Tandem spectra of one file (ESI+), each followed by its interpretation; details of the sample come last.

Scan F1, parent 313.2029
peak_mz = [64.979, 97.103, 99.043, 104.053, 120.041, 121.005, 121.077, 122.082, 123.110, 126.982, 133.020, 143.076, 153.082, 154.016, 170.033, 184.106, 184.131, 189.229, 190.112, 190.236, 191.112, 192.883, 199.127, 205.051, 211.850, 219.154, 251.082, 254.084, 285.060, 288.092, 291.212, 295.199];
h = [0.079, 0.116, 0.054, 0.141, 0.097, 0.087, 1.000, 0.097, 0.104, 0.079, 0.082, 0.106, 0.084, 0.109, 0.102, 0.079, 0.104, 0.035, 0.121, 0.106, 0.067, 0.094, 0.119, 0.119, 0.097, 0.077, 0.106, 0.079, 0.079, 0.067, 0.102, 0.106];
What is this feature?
Likely formula C18H24N4O ([M+H]+, ion C18H25N4O+). Confidence 0.75. Elutes at 4.1 min.
Peak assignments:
- 121.077 = C7H9N2+
Possible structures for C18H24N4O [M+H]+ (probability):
- 39% COc1ccccc1N1CCN(CCNc2ccccn2)CC1
- 61% something else

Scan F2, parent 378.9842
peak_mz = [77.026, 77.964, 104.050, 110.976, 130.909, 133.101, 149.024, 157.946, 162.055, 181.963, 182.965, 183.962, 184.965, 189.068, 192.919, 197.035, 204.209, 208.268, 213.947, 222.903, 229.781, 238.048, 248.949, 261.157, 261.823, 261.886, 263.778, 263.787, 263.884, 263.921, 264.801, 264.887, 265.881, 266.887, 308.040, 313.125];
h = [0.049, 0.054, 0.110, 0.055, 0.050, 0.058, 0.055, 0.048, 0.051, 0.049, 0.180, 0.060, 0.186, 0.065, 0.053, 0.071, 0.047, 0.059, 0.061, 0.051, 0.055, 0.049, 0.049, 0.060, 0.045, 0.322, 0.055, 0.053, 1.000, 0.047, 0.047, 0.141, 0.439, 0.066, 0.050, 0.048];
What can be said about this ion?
Likely inorganic or metal-containing ion. Confidence 0.80. Elutes at 3.0 min.

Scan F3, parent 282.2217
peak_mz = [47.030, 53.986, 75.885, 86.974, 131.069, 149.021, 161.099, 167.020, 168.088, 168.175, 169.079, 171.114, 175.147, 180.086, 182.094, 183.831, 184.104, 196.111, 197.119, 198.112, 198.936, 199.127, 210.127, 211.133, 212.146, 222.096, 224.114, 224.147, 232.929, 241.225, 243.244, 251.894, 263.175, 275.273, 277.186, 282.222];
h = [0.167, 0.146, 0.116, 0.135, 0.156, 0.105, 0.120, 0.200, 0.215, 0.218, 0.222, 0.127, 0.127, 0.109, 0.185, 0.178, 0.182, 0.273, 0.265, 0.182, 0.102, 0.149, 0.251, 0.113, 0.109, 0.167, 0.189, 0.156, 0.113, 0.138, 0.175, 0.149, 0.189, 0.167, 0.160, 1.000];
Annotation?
Best ion formula, uncertain: C20H28N+. Much of the strong signal is not assigned to this ion. Elutes at 4.8 min.

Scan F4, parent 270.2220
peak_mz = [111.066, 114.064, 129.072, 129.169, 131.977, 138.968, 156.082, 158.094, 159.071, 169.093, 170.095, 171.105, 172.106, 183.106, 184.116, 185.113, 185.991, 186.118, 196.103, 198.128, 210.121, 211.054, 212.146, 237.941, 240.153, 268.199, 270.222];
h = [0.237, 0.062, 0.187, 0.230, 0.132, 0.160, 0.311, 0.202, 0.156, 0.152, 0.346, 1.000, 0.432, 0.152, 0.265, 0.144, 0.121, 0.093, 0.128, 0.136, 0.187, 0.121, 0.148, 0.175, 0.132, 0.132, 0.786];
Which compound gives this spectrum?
Best ion formula, uncertain: C19H28N+. Much of the strong signal is not assigned to this ion. Elutes at 6.0 min.

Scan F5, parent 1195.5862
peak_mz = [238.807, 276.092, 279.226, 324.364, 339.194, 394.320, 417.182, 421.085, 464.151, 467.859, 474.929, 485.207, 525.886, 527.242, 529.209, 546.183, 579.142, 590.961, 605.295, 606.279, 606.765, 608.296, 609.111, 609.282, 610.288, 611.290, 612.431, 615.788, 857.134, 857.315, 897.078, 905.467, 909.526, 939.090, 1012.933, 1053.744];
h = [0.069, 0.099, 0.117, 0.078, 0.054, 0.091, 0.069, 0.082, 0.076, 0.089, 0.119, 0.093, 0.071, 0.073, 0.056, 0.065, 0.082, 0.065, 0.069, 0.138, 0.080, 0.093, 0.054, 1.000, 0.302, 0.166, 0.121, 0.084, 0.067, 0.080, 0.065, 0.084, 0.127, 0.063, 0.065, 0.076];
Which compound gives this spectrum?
Ion formula C58H92NaO24+; adduct and structure open. Another ion of the same compound would help confirm this. Much of the strong signal is not assigned to this ion. Elutes at 3.0 min.

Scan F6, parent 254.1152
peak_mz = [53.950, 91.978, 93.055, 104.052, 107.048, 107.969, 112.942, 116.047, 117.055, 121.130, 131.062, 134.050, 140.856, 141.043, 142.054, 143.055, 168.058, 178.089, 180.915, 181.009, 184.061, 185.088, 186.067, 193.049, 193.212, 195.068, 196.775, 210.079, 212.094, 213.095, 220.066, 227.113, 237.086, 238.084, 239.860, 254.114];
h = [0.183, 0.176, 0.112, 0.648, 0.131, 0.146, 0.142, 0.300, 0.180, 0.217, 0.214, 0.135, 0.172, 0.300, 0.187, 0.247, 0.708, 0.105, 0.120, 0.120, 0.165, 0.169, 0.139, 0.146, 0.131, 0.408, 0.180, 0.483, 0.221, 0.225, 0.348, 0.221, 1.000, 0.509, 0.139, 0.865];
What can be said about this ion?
Tentatively Triamterene, Nc1nc(N)c2nc(-c3ccccc3)c(N)nc2n1 (C12H11N7, [M+H]+). Elutes at 3.1 min.

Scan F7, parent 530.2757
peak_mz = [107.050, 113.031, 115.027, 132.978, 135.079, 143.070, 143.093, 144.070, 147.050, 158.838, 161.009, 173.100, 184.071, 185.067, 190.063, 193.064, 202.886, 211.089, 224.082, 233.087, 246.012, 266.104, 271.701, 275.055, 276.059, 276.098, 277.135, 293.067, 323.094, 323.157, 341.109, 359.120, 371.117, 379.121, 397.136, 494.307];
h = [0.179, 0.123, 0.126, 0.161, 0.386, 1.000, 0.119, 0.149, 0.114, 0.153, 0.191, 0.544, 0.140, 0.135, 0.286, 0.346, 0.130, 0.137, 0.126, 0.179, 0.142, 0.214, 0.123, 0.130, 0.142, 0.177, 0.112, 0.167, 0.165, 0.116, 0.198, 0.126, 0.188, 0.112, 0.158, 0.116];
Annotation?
Best ion formula, uncertain: C29H40NO8+. Confidence 0.90. Elutes at 5.8 min.
Peak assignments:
- 293.067 = C14H13O7+
- 275.055 = C14H11O6+
- 266.104 = C13H16NO5+
- 193.064 = C14H9O+
- 190.063 = C14H8N+
- 185.067 = C5H13O7+
- 143.070 = C7H11O3+
- 135.079 = C9H11O+
- 107.050 = C7H7O+

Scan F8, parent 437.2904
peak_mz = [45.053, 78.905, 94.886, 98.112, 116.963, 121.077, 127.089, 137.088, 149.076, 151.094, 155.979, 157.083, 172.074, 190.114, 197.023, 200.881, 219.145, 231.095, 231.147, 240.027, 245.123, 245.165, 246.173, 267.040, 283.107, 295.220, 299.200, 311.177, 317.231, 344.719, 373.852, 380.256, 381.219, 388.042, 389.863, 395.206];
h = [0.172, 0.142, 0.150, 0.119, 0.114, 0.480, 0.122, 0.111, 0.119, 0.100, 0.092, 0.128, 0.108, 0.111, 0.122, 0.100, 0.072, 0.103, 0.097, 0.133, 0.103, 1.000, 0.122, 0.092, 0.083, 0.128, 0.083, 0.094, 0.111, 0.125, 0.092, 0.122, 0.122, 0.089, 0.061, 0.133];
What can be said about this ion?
Best ion formula, uncertain: C26H37N4O2+. Confidence 0.58. Elutes at 4.4 min.
Peak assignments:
- 380.256 = C25H34NO2+ loss of CH3N3
- 317.231 = C18H29N4O+
- 299.200 = C20H27O2+
- 245.165 = C15H21N2O+
- 231.147 = C14H19N2O+
- 121.077 = C7H9N2+
Possible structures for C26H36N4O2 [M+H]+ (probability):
- 14% COc1ccccc1N1CCN(CC(C)N(C(=O)C2CCCCC2)c2ccccn2)CC1
- 4% COc1ccccc1N1CCN(CCN(C(=O)C2CCC(C)CC2)c2ccccn2)CC1
- 3% COc1ccccc1N1CCN(CCN(C(=O)CC2CCCCC2)c2ccccn2)CC1
- 79% something else

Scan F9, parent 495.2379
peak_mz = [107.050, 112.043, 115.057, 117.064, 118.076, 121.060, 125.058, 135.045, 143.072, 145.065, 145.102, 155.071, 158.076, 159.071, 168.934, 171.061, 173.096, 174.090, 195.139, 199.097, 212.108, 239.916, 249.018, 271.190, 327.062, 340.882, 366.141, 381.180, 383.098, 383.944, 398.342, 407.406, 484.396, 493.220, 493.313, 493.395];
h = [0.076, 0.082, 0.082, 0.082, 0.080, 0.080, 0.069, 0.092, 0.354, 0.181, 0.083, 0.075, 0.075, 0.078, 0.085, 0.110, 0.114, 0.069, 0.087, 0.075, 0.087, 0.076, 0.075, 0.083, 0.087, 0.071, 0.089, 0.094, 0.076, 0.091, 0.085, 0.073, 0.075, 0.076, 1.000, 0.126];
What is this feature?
Ion formula C29H35O7+; adduct and structure open. A better scan would help confirm this. Much of the strong signal is not assigned to this ion. Elutes at 5.9 min.

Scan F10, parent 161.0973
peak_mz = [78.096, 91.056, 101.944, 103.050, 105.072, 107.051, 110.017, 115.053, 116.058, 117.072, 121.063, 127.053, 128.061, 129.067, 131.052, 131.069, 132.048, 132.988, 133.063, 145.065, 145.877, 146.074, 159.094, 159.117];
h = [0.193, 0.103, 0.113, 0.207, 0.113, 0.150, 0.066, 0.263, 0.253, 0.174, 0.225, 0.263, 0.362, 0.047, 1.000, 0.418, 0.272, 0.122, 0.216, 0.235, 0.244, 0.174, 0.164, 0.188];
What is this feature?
Ion formula C11H13O+; adduct and structure open. A better scan would help confirm this. Much of the strong signal is not assigned to this ion. Elutes at 6.0 min.

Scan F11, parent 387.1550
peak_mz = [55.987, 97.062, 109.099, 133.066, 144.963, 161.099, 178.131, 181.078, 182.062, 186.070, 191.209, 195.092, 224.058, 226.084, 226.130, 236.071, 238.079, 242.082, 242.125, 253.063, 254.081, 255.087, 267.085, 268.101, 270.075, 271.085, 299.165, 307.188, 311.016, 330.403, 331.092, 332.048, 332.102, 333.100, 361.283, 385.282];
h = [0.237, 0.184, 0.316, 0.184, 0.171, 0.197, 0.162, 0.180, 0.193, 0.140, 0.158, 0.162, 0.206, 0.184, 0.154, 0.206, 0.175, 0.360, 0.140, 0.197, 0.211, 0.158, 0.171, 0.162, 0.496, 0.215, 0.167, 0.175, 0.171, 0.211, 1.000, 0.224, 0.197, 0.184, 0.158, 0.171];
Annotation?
Tentatively COC(=O)c1c(C)nc(C)c(C(=O)OCC(C)C)c1-c1ccccc1[N+](=O)[O-] (C20H22N2O6, [M+H]+). A better scan would help confirm this. Confidence 0.56. Elutes at 5.5 min.
Peak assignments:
- 331.092 = C16H15N2O6+ loss of C4H8
- 299.165 = C19H23O3+ loss of CN2O3
- 271.085 = C18H11N2O+
- 270.075 = C15H12NO4+
- 267.085 = C13H15O6+
- 255.087 = C12H15O6+
- 254.081 = C15H12NO3+
- 242.082 = C14H12NO3+
- 236.071 = C15H10NO2+
- 226.084 = C14H12NO2+
- 195.092 = C13H11N2+
- 133.066 = C9H9O+
Possible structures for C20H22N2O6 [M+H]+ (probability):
- 56% COC(=O)c1c(C)nc(C)c(C(=O)OCC(C)C)c1-c1ccccc1[N+](=O)[O-]
- 44% something else

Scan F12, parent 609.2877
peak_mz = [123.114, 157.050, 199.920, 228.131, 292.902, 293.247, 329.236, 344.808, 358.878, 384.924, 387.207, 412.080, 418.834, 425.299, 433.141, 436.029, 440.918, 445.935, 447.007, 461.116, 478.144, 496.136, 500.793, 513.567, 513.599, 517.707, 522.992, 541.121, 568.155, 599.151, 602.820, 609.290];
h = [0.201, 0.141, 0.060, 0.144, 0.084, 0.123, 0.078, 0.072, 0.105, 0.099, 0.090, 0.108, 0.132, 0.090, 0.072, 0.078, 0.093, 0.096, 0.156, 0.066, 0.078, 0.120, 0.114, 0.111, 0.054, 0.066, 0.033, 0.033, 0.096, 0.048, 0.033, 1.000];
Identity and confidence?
Ion formula C29H46NaO12+; adduct and structure open. Another ion of the same compound would help confirm this. Elutes at 2.9 min.

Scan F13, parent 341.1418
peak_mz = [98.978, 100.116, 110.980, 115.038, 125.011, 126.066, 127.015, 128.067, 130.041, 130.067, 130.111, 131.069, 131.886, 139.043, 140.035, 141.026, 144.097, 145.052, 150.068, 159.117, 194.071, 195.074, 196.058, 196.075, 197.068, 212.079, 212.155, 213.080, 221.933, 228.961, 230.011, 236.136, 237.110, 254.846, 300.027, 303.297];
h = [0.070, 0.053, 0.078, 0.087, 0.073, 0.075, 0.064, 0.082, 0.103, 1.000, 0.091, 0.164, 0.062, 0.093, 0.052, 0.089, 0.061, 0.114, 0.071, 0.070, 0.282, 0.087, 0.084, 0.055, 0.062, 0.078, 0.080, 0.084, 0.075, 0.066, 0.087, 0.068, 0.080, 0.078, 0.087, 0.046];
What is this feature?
Ion formula C20H22ClN2O+; adduct and structure open. Much of the strong signal is not assigned to this ion. Elutes at 3.3 min.

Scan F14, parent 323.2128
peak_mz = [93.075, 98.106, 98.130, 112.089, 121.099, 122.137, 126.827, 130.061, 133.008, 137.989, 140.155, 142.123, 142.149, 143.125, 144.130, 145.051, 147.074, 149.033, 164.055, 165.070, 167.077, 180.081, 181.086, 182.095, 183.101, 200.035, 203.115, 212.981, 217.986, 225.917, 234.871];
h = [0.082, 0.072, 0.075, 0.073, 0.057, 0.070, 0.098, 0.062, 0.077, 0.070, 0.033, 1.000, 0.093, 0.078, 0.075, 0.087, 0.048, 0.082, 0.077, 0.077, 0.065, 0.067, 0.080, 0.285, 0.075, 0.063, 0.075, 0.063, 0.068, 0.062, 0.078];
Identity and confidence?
Likely CN1C2CCC1CC(OC(c1ccccc1)c1ccccc1N)C2 (C21H26N2O, [M+H]+). Confidence 0.72. Elutes at 3.9 min.
Peak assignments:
- 203.115 = C12H15N2O+
- 182.095 = C13H12N+ (*C(c1ccccc1)c1ccccc1N)
- 180.081 = C13H10N+
- 165.070 = C13H9+
- 142.123 = C8H16NO+ (*OC1CC2CCC(C1)N2C)
- 121.099 = C9H13+
Possible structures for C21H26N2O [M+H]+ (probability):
- 72% CN1C2CCC1CC(OC(c1ccccc1)c1ccccc1N)C2
- 28% something else

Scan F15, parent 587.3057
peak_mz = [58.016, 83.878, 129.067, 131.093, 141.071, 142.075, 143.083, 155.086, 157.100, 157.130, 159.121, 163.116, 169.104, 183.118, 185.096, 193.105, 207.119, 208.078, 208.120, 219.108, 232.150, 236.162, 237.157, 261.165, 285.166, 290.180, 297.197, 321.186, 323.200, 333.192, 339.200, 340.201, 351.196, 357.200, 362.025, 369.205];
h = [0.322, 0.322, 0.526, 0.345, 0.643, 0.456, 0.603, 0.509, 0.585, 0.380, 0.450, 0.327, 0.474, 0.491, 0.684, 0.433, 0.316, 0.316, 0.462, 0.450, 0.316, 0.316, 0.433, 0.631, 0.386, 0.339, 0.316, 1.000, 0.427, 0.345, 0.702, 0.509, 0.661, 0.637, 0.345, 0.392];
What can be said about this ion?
[M+H]+ of C29H46O12; a weak lead is Dihydroouabain, CC1OC(OC2CC(O)C3(CO)C4C(O)CC5(C)C(C6COC(=O)C6)CCC5(O)C4CCC3(O)C2)C(O)C(O)C1O or something close to it. Much of the strong signal is not assigned to this ion. Elutes at 3.0 min.

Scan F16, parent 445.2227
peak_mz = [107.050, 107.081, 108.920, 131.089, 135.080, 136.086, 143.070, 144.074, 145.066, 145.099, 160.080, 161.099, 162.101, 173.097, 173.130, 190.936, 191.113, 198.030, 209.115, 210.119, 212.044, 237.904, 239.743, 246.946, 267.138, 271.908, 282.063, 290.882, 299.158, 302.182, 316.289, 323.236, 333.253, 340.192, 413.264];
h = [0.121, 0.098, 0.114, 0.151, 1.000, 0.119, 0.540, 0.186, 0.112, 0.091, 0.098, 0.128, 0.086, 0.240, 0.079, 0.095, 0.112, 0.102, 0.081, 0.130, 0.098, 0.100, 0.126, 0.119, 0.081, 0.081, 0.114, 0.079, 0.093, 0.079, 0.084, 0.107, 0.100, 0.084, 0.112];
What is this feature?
Likely formula C25H32O7 ([M+H]+, ion C25H33O7+). Confidence 0.75. Elutes at 4.9 min.
Peak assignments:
- 323.236 = C23H31O+
- 267.138 = C18H19O2+
- 209.115 = C12H17O3+
- 173.130 = C13H17+
- 173.097 = C12H13O+
- 145.099 = C11H13+
- 145.066 = C10H9O+
- 143.070 = C7H11O3+
- 135.080 = C9H11O+
- 107.050 = C7H7O+
Possible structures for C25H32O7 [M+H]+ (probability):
- 13% C=C(C)C(=O)OCC(O)COc1ccc(C(C)(C)c2ccc(OCC(O)CO)cc2)cc1 (in silico)
- 87% something else

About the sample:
Mass spectrometer: maXis
Preparation in this study: Stock compounds (10 mM DMSO) pooled per row into methanol, diluted to 10 µM; Kinetex C18 column, 7 min water-acetonitrile gradient with 0.1% formic acid; Bruker maXis qTOF, positive ESI, data-dependent MS/MS.
Extract: methanol
Dose: 10 µM
Run type: standard
Project: NIH Pharmacologically Active Library
MassIVE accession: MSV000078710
